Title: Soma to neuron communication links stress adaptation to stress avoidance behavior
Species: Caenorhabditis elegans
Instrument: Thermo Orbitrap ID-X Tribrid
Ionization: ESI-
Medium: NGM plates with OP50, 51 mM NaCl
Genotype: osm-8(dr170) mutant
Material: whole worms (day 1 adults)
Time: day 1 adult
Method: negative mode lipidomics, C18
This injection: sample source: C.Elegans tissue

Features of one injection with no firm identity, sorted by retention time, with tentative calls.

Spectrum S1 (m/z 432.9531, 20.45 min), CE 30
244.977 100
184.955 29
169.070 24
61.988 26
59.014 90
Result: Reads as inorganic or metal-containing ion. A better scan would help confirm this. (p = 0.78) The spectrum may be mixed.

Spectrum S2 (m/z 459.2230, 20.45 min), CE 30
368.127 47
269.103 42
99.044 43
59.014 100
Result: Best ion formula, uncertain: C22H35O10-. (p = 0.82) The spectrum may be mixed.
Peak assignments: 269.103: C13H17O6-; 99.044: C5H7O2-; 59.014: C2H3O2-

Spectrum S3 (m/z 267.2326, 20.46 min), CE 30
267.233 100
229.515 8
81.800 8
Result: Best ion formula, uncertain: C17H31O2-. This ion alone may not settle the call.

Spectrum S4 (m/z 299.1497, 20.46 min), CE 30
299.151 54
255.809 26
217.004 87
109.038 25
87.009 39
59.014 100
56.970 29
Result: Best ion formula, uncertain: C15H23O6-. A better scan would help confirm this. The spectrum may be mixed.

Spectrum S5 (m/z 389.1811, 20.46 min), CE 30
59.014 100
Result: Ion formula C18H29O9-; adduct and structure open. A better scan would help confirm this. (p = 0.95) The spectrum may be mixed.
Peak assignments: 59.014: C2H3O2-

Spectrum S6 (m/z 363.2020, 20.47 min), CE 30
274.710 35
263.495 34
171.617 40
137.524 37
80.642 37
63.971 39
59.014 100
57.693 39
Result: Best ion formula, uncertain: C17H31O8-. Much of the strong signal is not assigned to this ion. The spectrum may be mixed.

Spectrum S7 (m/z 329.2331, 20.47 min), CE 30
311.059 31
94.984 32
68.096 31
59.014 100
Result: Best ion formula, uncertain: C18H33O5-. (p = 0.85) The spectrum may be mixed.
Peak assignments: 59.014: C2H3O2-

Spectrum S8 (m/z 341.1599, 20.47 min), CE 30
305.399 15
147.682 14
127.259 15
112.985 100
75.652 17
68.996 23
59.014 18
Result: Best ion formula, uncertain: C17H25O7-. This ion alone may not settle the call. Much of the strong signal is not assigned to this ion. The spectrum may be mixed.

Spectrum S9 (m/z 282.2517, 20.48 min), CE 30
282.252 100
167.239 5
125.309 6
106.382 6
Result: Best ion formula, uncertain: C18H33O2-. The selected precursor is its M+1 isotope peak.

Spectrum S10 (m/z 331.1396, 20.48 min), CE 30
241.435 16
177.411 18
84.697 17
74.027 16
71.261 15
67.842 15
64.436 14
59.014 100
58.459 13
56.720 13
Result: Ion formula C15H23O8-; adduct and structure open. A better scan would help confirm this. Much of the strong signal is not assigned to this ion.

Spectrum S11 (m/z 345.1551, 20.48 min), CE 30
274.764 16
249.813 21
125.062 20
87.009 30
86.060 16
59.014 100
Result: Best ion formula, uncertain: C16H25O8-. (p = 0.61).
Peak assignments: 87.009: C3H3O3-; 59.014: C2H3O2-

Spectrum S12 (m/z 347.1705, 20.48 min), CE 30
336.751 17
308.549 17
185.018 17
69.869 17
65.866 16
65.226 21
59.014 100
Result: Ion formula C16H27O8-; adduct and structure open. Much of the strong signal is not assigned to this ion. The spectrum may be mixed.

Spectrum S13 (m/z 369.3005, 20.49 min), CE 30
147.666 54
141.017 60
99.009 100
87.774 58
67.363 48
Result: Ion formula C22H41O4-; adduct and structure open. A better scan would help confirm this. The spectrum may be mixed.

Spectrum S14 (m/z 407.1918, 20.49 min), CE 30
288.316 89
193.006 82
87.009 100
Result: Best ion formula, uncertain: C18H31O10-.

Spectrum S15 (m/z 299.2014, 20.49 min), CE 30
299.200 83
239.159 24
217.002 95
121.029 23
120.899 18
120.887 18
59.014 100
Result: No confident formula. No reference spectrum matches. The spectrum may be mixed.
